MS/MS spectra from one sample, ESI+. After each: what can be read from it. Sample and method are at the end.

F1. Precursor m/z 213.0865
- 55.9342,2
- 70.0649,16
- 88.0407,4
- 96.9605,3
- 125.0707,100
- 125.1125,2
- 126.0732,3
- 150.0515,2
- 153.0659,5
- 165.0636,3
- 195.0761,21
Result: [M+H]+ of C9H12N2O4; a weak lead is O=C(O)CC1NC(=O)C2CCCN2C1=O or something close to it. Confidence 0.55. RT 2.2 min.
Assigned peaks: m/z 195.0761 C9H11N2O3+; m/z 153.0659 C7H9N2O2+; m/z 125.0707 C6H9N2O+; m/z 70.0649 C4H8N+
Candidates for C9H12N2O4 [M+H]+, with the chance of each: O=C(O)CC1NC(=O)C2CCCN2C1=O: 0.55; none of these: 0.45

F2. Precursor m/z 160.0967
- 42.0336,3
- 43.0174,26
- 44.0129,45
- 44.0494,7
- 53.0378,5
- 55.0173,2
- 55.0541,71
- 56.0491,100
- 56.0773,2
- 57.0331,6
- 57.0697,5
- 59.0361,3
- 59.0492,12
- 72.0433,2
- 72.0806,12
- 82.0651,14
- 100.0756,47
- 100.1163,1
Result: Likely C2:0 N-Acyl 5-aminovaleric acid, CC(=O)NCCCCC(=O)O (C7H13NO3, [M+H]+). Class: Fatty Acyls. Confidence 0.77. RT 2.4 min.
Assigned peaks: m/z 100.0756 C5H10NO+ from *CCCNC(C)=O; m/z 82.0651 C5H8N+; m/z 72.0806 C4H10N+; m/z 59.0492 C3H7O+; m/z 57.0697 C4H9+; m/z 57.0331 C3H5O+; m/z 56.0491 C3H6N+; m/z 55.0541 C4H7+; m/z 53.0378 C4H5+; m/z 44.0494 C2H6N+; m/z 44.0129 CH2NO+; m/z 43.0174 C2H3O+
Candidates for C7H13NO3 [M+H]+, with the chance of each: C2:0 N-Acyl 5-aminovaleric acid, CC(=O)NCCCCC(=O)O: 0.77; none of these: 0.23

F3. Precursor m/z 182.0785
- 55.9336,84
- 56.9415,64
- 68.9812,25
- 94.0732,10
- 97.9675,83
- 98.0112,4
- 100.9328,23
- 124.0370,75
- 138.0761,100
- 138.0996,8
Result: Tentative composition C7H13NNaO3+. A better scan would help confirm this. Much of the strong signal is not assigned to this ion. RT 2.4 min.

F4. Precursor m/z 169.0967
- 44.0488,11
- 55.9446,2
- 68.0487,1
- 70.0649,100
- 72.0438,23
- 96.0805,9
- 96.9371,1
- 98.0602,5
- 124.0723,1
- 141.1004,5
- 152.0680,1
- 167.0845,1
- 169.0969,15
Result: Tentatively Cyclo(-Ala-Pro), CC1N=C(O)C2CCCN2C1=O (C8H12N2O2, [M+H]+). Class: Carboxylic acids and derivatives. Confidence 0.67. RT 2.5 min.
Assigned peaks: m/z 169.0969 C8H13N2O2+ (precursor); m/z 98.0602 C5H8NO+; m/z 96.0805 C6H10N+; m/z 72.0438 C3H6NO+; m/z 70.0649 C4H8N+; m/z 44.0488 C2H6N+
Candidates for C8H12N2O2 [M+H]+, with the chance of each: Cyclo(-Ala-Pro), CC1N=C(O)C2CCCN2C1=O: 0.67; none of these: 0.33

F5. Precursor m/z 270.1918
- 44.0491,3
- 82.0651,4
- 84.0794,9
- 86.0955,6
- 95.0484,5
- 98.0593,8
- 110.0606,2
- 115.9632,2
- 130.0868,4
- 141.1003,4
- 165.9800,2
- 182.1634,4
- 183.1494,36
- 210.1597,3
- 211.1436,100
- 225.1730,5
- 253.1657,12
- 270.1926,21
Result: [M+H]+ of C12H23N5O2; a weak lead is cyclo(L-Leu-Arg), CC(C)CC1NC(=O)C(CCCNC(=N)N)NC1=O or something close to it. Class: Carboxylic acids and derivatives. Confidence 0.50. RT 2.5 min.
Assigned peaks: m/z 270.1926 C12H24N5O2+ (precursor); m/z 253.1657 C12H21N4O2+; m/z 211.1436 C11H19N2O2+; m/z 183.1494 C10H19N2O+; m/z 130.0868 C6H12NO2+; m/z 98.0593 C5H8NO+; m/z 95.0484 C6H7O+; m/z 86.0955 C5H12N+
Candidates for C12H23N5O2 [M+H]+, with the chance of each: cyclo(L-Leu-Arg), CC(C)CC1NC(=O)C(CCCNC(=N)N)NC1=O: 0.36; CCC(C)C1NC(=O)C(CCCNC(=N)N)NC1=O (in silico): 0.08; none of these: 0.56

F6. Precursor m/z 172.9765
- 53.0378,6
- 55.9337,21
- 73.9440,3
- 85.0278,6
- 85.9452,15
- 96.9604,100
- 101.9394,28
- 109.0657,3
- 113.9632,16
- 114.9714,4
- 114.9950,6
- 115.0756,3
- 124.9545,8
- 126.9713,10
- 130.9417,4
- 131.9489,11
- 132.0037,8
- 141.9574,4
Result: Reads as inorganic or metal-containing ion. Confidence 0.80. RT 2.6 min.

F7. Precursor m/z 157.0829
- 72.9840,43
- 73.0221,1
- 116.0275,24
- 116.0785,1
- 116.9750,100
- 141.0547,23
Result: Reads as inorganic or metal-containing ion. A better scan would help confirm this. Confidence 0.77. RT 2.9 min.

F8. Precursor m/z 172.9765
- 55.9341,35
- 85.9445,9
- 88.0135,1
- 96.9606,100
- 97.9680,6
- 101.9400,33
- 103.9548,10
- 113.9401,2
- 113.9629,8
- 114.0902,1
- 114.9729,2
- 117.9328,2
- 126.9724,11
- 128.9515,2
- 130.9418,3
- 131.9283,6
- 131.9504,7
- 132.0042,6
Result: Reads as inorganic or metal-containing ion. Confidence 0.80. RT 3.1 min.

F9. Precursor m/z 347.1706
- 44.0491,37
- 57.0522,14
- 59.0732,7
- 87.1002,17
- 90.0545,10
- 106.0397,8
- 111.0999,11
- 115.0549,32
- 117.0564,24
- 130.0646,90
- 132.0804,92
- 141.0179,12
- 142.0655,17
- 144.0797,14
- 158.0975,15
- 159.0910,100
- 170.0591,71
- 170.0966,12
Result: Ion C17H23N4O4+, likely [M+H]+ of C17H22N4O4; structure open. Class: Carboxylic acids and derivatives. Confidence 0.80. RT 3.2 min.
Assigned peaks: m/z 170.0966 C12H12N+; m/z 170.0591 C11H8NO+; m/z 159.0910 C10H11N2+; m/z 144.0797 C10H10N+; m/z 142.0655 C10H8N+; m/z 141.0179 C6H5O4+; m/z 132.0804 C9H10N+; m/z 130.0646 C9H8N+; m/z 117.0564 C8H7N+•; m/z 115.0549 C9H7+; m/z 106.0397 C5H4N3+; m/z 90.0545 C3H8NO2+; m/z 44.0491 C2H6N+
Candidates for C17H22N4O4 [M+H]+, with the chance of each: CC(N)C(=O)NC(Cc1c[nH]c2ccccc12)C(=O)NC(C)C(=O)O: 0.14; CC(NC(=O)C(C)NC(=O)C(N)Cc1c[nH]c2ccccc12)C(=O)O: 0.14; CC(C)(NC(=O)C(N)Cc1c[nH]c2ccccc12)C(=O)NCC(=O)O (in silico): 0.03; none of these: 0.69

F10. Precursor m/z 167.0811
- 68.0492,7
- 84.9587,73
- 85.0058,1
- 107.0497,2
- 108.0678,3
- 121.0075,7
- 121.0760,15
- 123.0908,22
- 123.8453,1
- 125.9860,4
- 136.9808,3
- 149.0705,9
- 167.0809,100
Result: Ion C8H11N2O2+, likely [M+H]+ of C8H10N2O2; structure open. RT 3.3 min.

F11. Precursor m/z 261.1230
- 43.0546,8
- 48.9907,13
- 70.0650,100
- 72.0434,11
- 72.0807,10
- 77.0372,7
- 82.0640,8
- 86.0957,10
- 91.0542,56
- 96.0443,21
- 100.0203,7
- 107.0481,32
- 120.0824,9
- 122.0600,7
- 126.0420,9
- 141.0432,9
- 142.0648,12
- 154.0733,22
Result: [M+H]+ of C14H16N2O3; probably cyclo(tyrosyl-prolyl), O=C1NC(Cc2ccc(O)cc2)C(=O)N2CCCC12 or a near isomer. Class: Carboxylic acids and derivatives. Confidence 0.78. RT 3.4 min.
Assigned peaks: m/z 154.0733 C7H10N2O2+•; m/z 142.0648 C10H8N+; m/z 122.0600 C7H8NO+; m/z 107.0481 C7H7O+; m/z 96.0443 C5H6NO+; m/z 91.0542 C7H7+; m/z 86.0957 C5H12N+; m/z 82.0640 C5H8N+; m/z 72.0807 C4H10N+; m/z 72.0434 C3H6NO+; m/z 70.0650 C4H8N+; m/z 43.0546 C3H7+
Candidates for C14H16N2O3 [M+H]+, with the chance of each: cyclo(tyrosyl-prolyl), O=C1NC(Cc2ccc(O)cc2)C(=O)N2CCCC12: 0.78; O=C1NC2CCCN(C2=O)C1Cc1ccc(O)cc1: 0.05; none of these: 0.17

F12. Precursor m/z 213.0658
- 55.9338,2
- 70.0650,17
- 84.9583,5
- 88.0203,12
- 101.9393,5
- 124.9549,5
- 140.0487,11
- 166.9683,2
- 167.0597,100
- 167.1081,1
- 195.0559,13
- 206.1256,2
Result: Ion C12H9N2O2+, likely [M+H]+ of C12H8N2O2; structure open. Confidence 0.86. RT 3.7 min.
Assigned peaks: m/z 167.0597 C11H7N2+; m/z 140.0487 C10H6N+
Candidates for C12H8N2O2 [M+H]+, with the chance of each: 9H-pyrido[3,4-b]indole-3-carboxylic acid, O=C(O)c1cc2c(cn1)[nH]c1ccccc12: 0.07; 2-hydroxy-2H-phenazin-1-one, O=C1c2nc3ccccc3nc2C=CC1O: 0.05; none of these: 0.88

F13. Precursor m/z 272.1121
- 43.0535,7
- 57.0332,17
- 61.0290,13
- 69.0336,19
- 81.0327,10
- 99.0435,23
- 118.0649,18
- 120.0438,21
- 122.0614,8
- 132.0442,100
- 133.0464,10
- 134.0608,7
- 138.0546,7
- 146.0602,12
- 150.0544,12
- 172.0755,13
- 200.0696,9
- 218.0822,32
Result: Likely O=C(O)c1ccccc1NCC(O)C(O)C(O)CO (C12H17NO6, [M+H]+). Class: Benzene and substituted derivatives. Confidence 0.72. RT 3.7 min.
Assigned peaks: m/z 200.0696 C12H10NO2+; m/z 172.0755 C11H10NO+; m/z 150.0544 C8H8NO2+ from *CNc1ccccc1C(=O)O; m/z 146.0602 C9H8NO+; m/z 138.0546 C7H8NO2+ from *Nc1ccccc1C(=O)O; m/z 132.0442 C8H6NO+; m/z 120.0438 C7H6NO+; m/z 118.0649 C8H8N+; m/z 99.0435 C5H7O2+; m/z 81.0327 C5H5O+; m/z 69.0336 C4H5O+; m/z 61.0290 C2H5O2+; m/z 57.0332 C3H5O+; m/z 43.0535 C3H7+
Candidates for C12H17NO6 [M+H]+, with the chance of each: O=C(O)c1ccccc1NCC(O)C(O)C(O)CO: 0.72; none of these: 0.28

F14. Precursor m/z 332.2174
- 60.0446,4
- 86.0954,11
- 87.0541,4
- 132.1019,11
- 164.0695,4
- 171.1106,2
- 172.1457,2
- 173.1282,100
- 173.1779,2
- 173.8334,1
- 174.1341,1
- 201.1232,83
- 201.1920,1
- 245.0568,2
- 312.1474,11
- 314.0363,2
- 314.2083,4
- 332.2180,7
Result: [M+H]+ of C15H29N3O5; a weak lead is Ser-Ile-Leu, CCC(C)C(NC(=O)C(N)CO)C(=O)NC(CC(C)C)C(=O)O or something close to it. Class: Carboxylic acids and derivatives. Confidence 0.51. RT 3.8 min.
Assigned peaks: m/z 332.2180 C15H30N3O5+ (precursor); m/z 201.1232 C9H17N2O3+; m/z 173.1282 C8H17N2O2+; m/z 132.1019 C6H14NO2+; m/z 87.0541 C3H7N2O+; m/z 86.0954 C5H12N+
Candidates for C15H29N3O5 [M+H]+, with the chance of each: Ser-Ile-Ile, CCC(C)C(NC(=O)C(NC(=O)C(N)CO)C(C)CC)C(=O)O: 0.16; Ser-Ile-Leu, CCC(C)C(NC(=O)C(N)CO)C(=O)NC(CC(C)C)C(=O)O: 0.10; Ser-Leu-Leu, CC(C)CC(NC(=O)C(CC(C)C)NC(=O)C(N)CO)C(=O)O: 0.04; Ser-Leu-Ile, CCC(C)C(NC(=O)C(CC(C)C)NC(=O)C(N)CO)C(=O)O: 0.04; none of these: 0.66

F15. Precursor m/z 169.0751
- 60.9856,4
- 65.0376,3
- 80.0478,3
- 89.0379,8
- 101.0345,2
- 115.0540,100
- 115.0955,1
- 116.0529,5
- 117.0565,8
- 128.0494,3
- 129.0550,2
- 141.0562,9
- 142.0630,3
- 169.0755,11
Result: Tentatively Norharman, c1ccc2c(c1)[nH]c1cnccc12 (C11H8N2, [M+H]+). Class: Indoles and derivatives. Confidence 0.57. RT 3.9 min.
Assigned peaks: m/z 169.0755 C11H9N2+ (precursor); m/z 115.0540 C9H7+; m/z 89.0379 C7H5+
Candidates for C11H8N2 [M+H]+, with the chance of each: Norharman, c1ccc2c(c1)[nH]c1cnccc12: 0.57; 5-Carboline, c1ccc2c(c1)[nH]c1ccncc12: 0.05; none of these: 0.38

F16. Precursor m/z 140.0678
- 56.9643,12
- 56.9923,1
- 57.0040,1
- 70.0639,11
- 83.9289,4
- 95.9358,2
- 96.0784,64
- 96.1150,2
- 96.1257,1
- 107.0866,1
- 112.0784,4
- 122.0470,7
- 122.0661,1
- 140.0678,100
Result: Ion C5H11NNaO2+, likely [M+Na]+ of C5H11NO2; structure open. A better scan would help confirm this. Confidence 0.73. RT 3.9 min.
Assigned peaks: m/z 140.0678 C5H11NNaO2+ (precursor); m/z 96.0784 C4H11NNa+

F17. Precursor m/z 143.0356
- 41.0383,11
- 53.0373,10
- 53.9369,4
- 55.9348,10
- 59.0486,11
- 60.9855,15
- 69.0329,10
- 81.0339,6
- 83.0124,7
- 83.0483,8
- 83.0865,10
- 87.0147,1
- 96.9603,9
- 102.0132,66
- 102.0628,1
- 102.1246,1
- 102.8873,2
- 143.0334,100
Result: Fragments with one fitting formula: 81.0339 C5H5O+, 41.0383 C3H5+. No confident formula. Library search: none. RT 3.9 min.

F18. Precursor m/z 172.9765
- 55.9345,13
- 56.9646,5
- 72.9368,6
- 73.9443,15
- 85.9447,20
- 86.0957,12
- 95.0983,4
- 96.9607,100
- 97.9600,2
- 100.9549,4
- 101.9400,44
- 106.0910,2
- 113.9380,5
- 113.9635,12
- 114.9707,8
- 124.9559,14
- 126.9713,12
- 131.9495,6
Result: Reads as inorganic or metal-containing ion. Confidence 0.80. RT 4.1 min.

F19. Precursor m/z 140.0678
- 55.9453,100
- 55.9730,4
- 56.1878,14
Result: Tentative composition C5H11NNaO2+. A better scan would help confirm this. Much of the strong signal is not assigned to this ion. RT 4.2 min.

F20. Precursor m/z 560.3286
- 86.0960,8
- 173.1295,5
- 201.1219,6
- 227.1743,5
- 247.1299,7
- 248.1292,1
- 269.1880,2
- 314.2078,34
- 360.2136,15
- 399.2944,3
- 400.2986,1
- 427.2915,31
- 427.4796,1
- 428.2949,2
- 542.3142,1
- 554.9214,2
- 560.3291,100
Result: [M+H]+ of C25H45N5O9; a weak lead is CCC(C)C(NC(=O)C(N)CC(C)C)C(=O)NC(CO)C(=O)NC(CC(=O)O)C(=O)NC(CC(C)C)C(=O)O or something close to it. Confidence 0.52. RT 4.2 min.
Assigned peaks: m/z 560.3291 C25H46N5O9+ (precursor); m/z 427.2915 C21H39N4O5+; m/z 399.2944 C20H39N4O4+; m/z 247.1299 C13H17N3O2+•; m/z 227.1743 C12H23N2O2+; m/z 201.1219 C9H17N2O3+; m/z 86.0960 C5H12N+

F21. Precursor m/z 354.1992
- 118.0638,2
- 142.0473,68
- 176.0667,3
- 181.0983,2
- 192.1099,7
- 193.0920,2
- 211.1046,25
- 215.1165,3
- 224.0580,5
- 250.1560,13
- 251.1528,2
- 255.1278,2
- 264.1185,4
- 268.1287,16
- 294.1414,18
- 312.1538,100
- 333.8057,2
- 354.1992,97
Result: Tentative composition C15H29N3NaO5+. RT 4.3 min.

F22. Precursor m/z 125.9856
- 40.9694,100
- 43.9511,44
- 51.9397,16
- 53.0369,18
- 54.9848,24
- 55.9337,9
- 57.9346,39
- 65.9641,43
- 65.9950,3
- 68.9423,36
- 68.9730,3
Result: Reads as inorganic or metal-containing ion. Confidence 0.65. RT 4.6 min.

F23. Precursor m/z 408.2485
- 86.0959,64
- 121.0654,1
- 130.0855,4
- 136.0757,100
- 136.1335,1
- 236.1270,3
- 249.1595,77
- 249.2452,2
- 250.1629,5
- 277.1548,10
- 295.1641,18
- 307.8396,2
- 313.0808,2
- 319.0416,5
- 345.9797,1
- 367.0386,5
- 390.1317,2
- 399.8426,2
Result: [M+H]+ of C21H33N3O5; a weak lead is Tyr-Leu-Ile, CCC(C)C(NC(=O)C(CC(C)C)NC(=O)C(N)Cc1ccc(O)cc1)C(=O)O or something close to it. Confidence 0.52. RT 4.6 min.
Assigned peaks: m/z 295.1641 C15H23N2O4+; m/z 277.1548 C15H21N2O3+; m/z 249.1595 C14H21N2O2+; m/z 136.0757 C8H10NO+; m/z 86.0959 C5H12N+
Candidates for C21H33N3O5 [M+H]+, with the chance of each: Tyr-Leu-Leu, CC(C)CC(NC(=O)C(CC(C)C)NC(=O)C(N)Cc1ccc(O)cc1)C(=O)O: 0.04; Tyr-Leu-Ile, CCC(C)C(NC(=O)C(CC(C)C)NC(=O)C(N)Cc1ccc(O)cc1)C(=O)O: 0.04; Neurotensin 11-13, CCC(C)C(NC(=O)C(N)Cc1ccc(O)cc1)C(=O)NC(CC(C)C)C(=O)O: 0.03; Leu-Tyr-Ile, CCC(C)C(NC(=O)C(Cc1ccc(O)cc1)NC(=O)C(N)CC(C)C)C(=O)O: 0.03; none of these: 0.86

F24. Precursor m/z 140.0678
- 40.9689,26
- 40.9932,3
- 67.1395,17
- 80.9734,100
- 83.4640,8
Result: Tentative composition C5H11NNaO2+. A better scan would help confirm this. Much of the strong signal is not assigned to this ion. RT 4.7 min.

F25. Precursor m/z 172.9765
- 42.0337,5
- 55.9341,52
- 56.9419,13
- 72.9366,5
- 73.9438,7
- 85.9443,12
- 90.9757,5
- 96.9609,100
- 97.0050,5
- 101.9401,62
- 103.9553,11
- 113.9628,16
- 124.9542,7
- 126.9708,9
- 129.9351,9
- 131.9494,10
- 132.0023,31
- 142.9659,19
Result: Reads as inorganic or metal-containing ion. Confidence 0.80. RT 4.7 min.

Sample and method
Source: Aspergillus section Flavi
MS platform: Agilent Quadrupole Time-of-Flight LC/MS
This injection: medium: Czapek yeast agar (CYA); time: 7 days; extract: isopropanol:ethyl acetate (1:3) with 1% formic acid; material: agar culture plugs
Study: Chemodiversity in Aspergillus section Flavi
